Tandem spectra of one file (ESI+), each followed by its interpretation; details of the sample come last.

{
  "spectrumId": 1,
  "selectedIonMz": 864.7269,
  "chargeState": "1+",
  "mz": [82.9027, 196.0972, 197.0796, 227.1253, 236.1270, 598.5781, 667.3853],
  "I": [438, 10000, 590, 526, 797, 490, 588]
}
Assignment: Ion formula probably C59H94NO3+. This ion alone may not settle the call.

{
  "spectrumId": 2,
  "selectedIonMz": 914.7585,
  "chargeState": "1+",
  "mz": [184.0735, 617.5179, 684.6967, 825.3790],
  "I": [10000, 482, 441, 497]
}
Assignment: Probably PC 45:1, C53H104NO8P, as [M+H]+.

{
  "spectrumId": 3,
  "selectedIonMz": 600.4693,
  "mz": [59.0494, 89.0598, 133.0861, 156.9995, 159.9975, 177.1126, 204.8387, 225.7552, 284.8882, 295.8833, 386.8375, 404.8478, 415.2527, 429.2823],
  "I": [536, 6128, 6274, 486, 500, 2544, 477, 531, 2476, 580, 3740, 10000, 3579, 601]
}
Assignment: Fragment formulas: 415.2527 C18H39O10+, 177.1126 C8H17O4+, 133.0861 C6H13O3+, 89.0598 C4H9O2+, 59.0494 C3H7O+. Likely Polidocanol, CCCCCCCCCCCCOCCOCCOCCOCCOCCOCCOCCOCCOCCO or a close isomer (C30H62O10, [M+NH4]+). Class: Organooxygen compounds.
Chance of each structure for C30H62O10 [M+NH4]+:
- Polidocanol, CCCCCCCCCCCCOCCOCCOCCOCCOCCOCCOCCOCCOCCO, p=88%
- something else, p=12%

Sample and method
Species: Homo sapiens
Acquired on: Thermo Q Exactive Orbitrap
Preparation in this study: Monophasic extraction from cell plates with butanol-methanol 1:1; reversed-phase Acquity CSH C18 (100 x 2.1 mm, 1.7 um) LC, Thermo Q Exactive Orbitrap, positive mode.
Genotype: THEM6 knockout 1 (CRISPR)
Strain: 22Rv1
Extract: butanol-methanol 1:1
Material: prostate cancer cells
This injection: condition: 22rv1_T6_KO1
Data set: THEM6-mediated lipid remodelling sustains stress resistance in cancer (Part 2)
